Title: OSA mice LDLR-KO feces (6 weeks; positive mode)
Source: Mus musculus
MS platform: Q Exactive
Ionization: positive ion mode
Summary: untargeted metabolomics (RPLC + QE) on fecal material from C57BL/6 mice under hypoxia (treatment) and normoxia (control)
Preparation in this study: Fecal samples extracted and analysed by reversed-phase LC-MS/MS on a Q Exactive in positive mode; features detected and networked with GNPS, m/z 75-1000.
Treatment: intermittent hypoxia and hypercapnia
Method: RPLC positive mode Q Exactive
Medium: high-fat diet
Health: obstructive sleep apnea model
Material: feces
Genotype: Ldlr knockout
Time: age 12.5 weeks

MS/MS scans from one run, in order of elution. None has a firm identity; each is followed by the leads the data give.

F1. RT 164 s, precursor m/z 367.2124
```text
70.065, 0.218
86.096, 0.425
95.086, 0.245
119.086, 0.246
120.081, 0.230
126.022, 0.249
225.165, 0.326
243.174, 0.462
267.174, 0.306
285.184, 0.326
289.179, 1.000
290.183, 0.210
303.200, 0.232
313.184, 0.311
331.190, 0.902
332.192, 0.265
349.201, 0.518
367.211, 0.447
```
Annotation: Mass differences fit H2O to 349.201, 2 H2O to 331.190. Small ions: 120.081 C8H10N+, 119.086 C9H11+, 95.086 C7H11+, 86.096 C5H12N+, 70.065 C4H8N+. Tentative formulas, best first: C21H27N4O2+ 0.37. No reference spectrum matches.

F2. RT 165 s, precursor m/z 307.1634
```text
70.065, 0.076 "C4H8N+"
81.070, 0.132 "C6H9+"
95.086, 0.074 "C7H11+"
124.076, 0.387 "C7H10NO+"
126.092, 0.157 "C7H12NO+"
136.076, 0.127 "C8H10NO+"
138.092, 0.231 "C8H12NO+"
145.101, 0.075 "C11H13+"
152.071, 0.103 "C8H10NO2+"
159.117, 0.138 "C12H15+"
164.071, 1.000 "C9H10NO2+"
165.074, 0.126
166.086, 0.236 "C9H12NO2+"
182.084, 0.278
184.097, 0.103 "C9H14NO3+"
189.127, 0.080 "C13H17O+"
253.195, 0.188
271.205, 0.182
```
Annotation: Ion formula probably C16H23N2O4+. A better scan would help confirm this.

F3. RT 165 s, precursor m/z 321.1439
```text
70.065, 0.086 "C4H8N+"
86.096, 0.095 "C5H12N+"
120.081, 0.034
124.076, 0.051 "C7H10NO+"
126.022, 0.089
126.092, 0.035
164.071, 0.042 "C9H10NO2+"
196.097, 0.126 "C10H14NO3+"
243.113, 0.211 "C14H15N2O2+"
244.116, 0.042
257.128, 0.162 "C15H17N2O2+"
258.116, 0.246
259.120, 0.039
285.093, 0.051
285.123, 1.000 "C16H17N2O3+"
286.128, 0.207
303.133, 0.203 "C16H19N2O4+"
304.121, 0.036
```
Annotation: Likely formula C16H20N2O5 ([M+H]+, ion C16H21N2O5+).

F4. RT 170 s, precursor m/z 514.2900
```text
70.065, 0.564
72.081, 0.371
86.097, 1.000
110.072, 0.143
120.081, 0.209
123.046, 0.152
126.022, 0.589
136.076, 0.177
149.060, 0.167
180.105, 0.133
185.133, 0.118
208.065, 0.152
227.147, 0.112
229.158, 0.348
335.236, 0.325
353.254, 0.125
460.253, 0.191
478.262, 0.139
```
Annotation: Small ions: 120.081 C8H10N+, 86.097 C5H12N+, 72.081 C4H10N+, 70.065 C4H8N+. Formula: undetermined. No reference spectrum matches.

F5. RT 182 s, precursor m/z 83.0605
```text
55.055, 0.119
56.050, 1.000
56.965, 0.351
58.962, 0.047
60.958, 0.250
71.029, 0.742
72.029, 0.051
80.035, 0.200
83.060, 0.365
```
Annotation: Composition C4H7N2+; not identified further. A better scan would help confirm this.

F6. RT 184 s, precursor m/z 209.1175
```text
55.018, 0.182 "C3H3O+"
67.055, 0.289 "C5H7+"
79.054, 0.121 "C6H7+"
81.070, 0.202 "C6H9+"
83.049, 0.578 "C5H7O+"
93.070, 0.230 "C7H9+"
97.065, 0.129 "C6H9O+"
107.086, 0.179 "C8H11+"
111.044, 1.000 "C6H7O2+"
111.080, 0.389 "C7H11O+"
121.101, 0.199 "C9H13+"
135.117, 0.267 "C10H15+"
145.101, 0.220 "C11H13+"
153.127, 0.336 "C10H17O+"
163.112, 0.421 "C11H15O+"
181.125, 0.220
191.107, 0.233 "C12H15O2+"
209.121, 0.148
```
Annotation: Composition C12H17O3+; not identified further. A better scan would help confirm this.

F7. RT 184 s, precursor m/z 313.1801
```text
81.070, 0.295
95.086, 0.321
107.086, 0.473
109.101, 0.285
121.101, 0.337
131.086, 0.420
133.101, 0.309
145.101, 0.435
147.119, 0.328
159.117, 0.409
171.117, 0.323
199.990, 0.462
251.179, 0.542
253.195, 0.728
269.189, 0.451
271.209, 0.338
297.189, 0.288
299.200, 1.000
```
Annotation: Mass differences fit CO2 to 269.189. Small ions: 159.117 C12H15+, 145.101 C11H13+, 133.101 C10H13+, 131.086 C10H11+, 121.101 C9H13+, 109.101 C8H13+, 107.086 C8H11+, 95.086 C7H11+, 81.070 C6H9+. Formula: undetermined. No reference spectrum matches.

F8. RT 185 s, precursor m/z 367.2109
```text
95.085, 0.320 "C7H11+"
107.086, 0.333 "C8H11+"
126.022, 0.312
133.103, 0.286
145.101, 0.321 "C11H13+"
147.117, 0.281 "C11H15+"
159.119, 0.230
225.164, 0.273 "C17H21+"
239.179, 0.362 "C18H23+"
257.190, 0.422 "C18H25O+"
260.037, 0.266
267.174, 0.298 "C19H23O+"
285.184, 0.634 "C19H25O2+"
289.179, 0.221 "C18H25O3+"
303.194, 1.000 "C19H27O3+"
304.199, 0.234
331.191, 0.369 "C20H27O4+"
349.208, 0.330
```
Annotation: Likely formula C20H30O6 ([M+H]+, ion C20H31O6+). A better scan would help confirm this.
Possible structures for C20H30O6 [M+H]+ (probability): CC1(C(=O)O)CCCC2(C)C1CCC13CC(CCC12O)C(O)(CO)C3=O (7%); CC1(C(=O)O)CCCC2(C)C1C(C(=O)O)C13CC(CO)C(O)(CCC21)C3 (3%); not listed (90%)

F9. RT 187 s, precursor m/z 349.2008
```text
81.070, 0.413 "C6H9+"
95.086, 0.292 "C7H11+"
107.086, 0.284 "C8H11+"
133.101, 0.267 "C10H13+"
159.119, 0.255
225.164, 0.354 "C17H21+"
243.174, 0.392 "C17H23O+"
263.164, 0.297 "C16H23O3+"
267.174, 0.315 "C19H23O+"
285.184, 0.582 "C19H25O2+"
289.179, 0.692 "C18H25O3+"
297.184, 0.350
303.194, 0.625 "C19H27O3+"
313.184, 0.289
315.195, 0.934
331.190, 0.864 "C20H27O4+"
332.192, 0.246
349.201, 1.000 "precursor"
```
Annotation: Composition C20H29O5+; not identified further.

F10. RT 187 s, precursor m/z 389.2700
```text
57.070, 0.091 "C4H9+"
71.086, 0.169 "C5H11+"
81.070, 0.086 "C6H9+"
95.086, 0.080 "C7H11+"
105.070, 0.066 "C8H9+"
107.086, 0.069 "C8H11+"
109.101, 0.078 "C8H13+"
119.086, 0.067 "C9H11+"
121.101, 0.062 "C9H13+"
126.022, 0.093
147.117, 0.073 "C11H15+"
149.023, 1.000 "C8H5O3+"
159.119, 0.106
167.034, 0.119 "C8H7O4+"
247.168, 0.070 "C16H23O2+"
353.247, 0.225 "C24H33O2+"
354.250, 0.069
371.258, 0.098 "C24H35O3+"
```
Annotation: Likely formula C24H36O4 ([M+H]+, ion C24H37O4+).

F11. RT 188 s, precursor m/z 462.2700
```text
81.070, 0.100 "C6H9+"
107.086, 0.120 "C8H11+"
126.022, 1.000 "C2H8NO3S+"
145.101, 0.108 "C11H13+"
157.101, 0.101 "C12H13+"
159.117, 0.174 "C12H15+"
185.133, 0.128 "C14H17+"
199.148, 0.204 "C15H19+"
208.064, 0.267 "C7H14NO4S+"
209.133, 0.313 "C16H17+"
213.164, 0.191 "C16H21+"
227.143, 0.261 "C16H19O+"
227.178, 0.142 "C17H23+"
319.241, 0.373 "C24H31+"
320.245, 0.108
337.252, 0.674 "C24H33O+"
338.255, 0.184
462.267, 0.690 "precursor"
```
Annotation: Ion formula probably C26H40NO4S+.

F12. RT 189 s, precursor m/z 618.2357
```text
70.065, 0.030
86.096, 0.034
148.004, 1.000
150.001, 0.036
337.251, 0.038
359.235, 0.041
377.245, 0.033
395.256, 0.268
396.259, 0.065
413.266, 0.034
484.249, 0.163
485.253, 0.050
502.260, 0.188
503.262, 0.067
520.271, 0.225 "C26H43NNaO6S+"
521.274, 0.076
538.281, 0.062 "C26H45NNaO7S+"
```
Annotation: Tentatively 3-Sulfocholyltaurine, CC(CCC(=O)NCCS(=O)(=O)O)C1CCC2C3C(O)CC4CC(OS(=O)(=O)O)CCC4(C)C3CC(O)C12C or a related isomer (C26H45NO10S2, [M+Na]+). Likely class: Steroids and steroid derivatives.
Possible structures for C26H45NO10S2 [M+Na]+ (probability): 3-Sulfocholyltaurine, CC(CCC(=O)NCCS(=O)(=O)O)C1CCC2C3C(O)CC4CC(OS(=O)(=O)O)CCC4(C)C3CC(O)C12C (14%); CC(CCC(=O)NCCS(=O)(=O)O)C1CCC2C3C(OS(=O)(=O)O)CC4CC(O)CCC4(C)C3CC(O)C12C (9%); CC(CCC(=O)NCCS(=O)(=O)O)C1CCC2C3C(OS(=O)(=O)O)C(O)C4CC(O)CCC4(C)C3CCC12C (7%); not listed (70%)

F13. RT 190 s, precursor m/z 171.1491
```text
55.055, 0.119 "C4H7+"
72.045, 0.573 "C3H6NO+"
83.086, 0.206 "C6H11+"
89.071, 0.866 "C3H9N2O+"
93.070, 0.027
107.087, 0.058 "C8H11+"
109.102, 0.046 "C8H13+"
122.019, 0.093
130.968, 0.055
148.979, 0.113
150.014, 0.202
171.149, 1.000 "precursor"
```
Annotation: Tentatively 3-Cyclohexyl-1,1-dimethylurea, CN(C)C(=O)NC1CCCCC1 (C9H18N2O, [M+H]+).
Possible structures for C9H18N2O [M+H]+ (probability): 3-Cyclohexyl-1,1-dimethylurea, CN(C)C(=O)NC1CCCCC1 (62%); not listed (38%)

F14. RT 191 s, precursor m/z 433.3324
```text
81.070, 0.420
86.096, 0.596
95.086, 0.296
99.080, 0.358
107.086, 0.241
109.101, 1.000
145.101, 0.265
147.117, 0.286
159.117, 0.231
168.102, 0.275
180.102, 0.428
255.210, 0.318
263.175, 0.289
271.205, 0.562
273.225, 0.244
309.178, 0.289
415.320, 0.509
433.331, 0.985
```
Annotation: Mass differences fit H2O to 415.320. Small ions: 159.117 C12H15+, 147.117 C11H15+, 145.101 C11H13+, 109.101 C8H13+, 107.086 C8H11+, 95.086 C7H11+, 86.096 C5H12N+, 81.070 C6H9+. Formula: undetermined. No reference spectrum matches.

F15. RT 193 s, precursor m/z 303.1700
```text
81.070, 0.034
95.086, 0.049 "C7H11+"
109.101, 0.037
119.086, 0.033
124.076, 0.167 "C7H10NO+"
126.022, 0.069
126.091, 0.038
133.101, 0.032
138.091, 0.042 "C8H12NO+"
147.117, 0.033
159.117, 0.033
180.102, 1.000 "C10H14NO2+"
181.106, 0.089
229.134, 0.045 "C14H17N2O+"
257.128, 0.299 "C15H17N2O2+"
258.133, 0.056
285.123, 0.085
287.200, 0.035
```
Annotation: Ion formula probably C17H23N2O3+. A better scan would help confirm this.
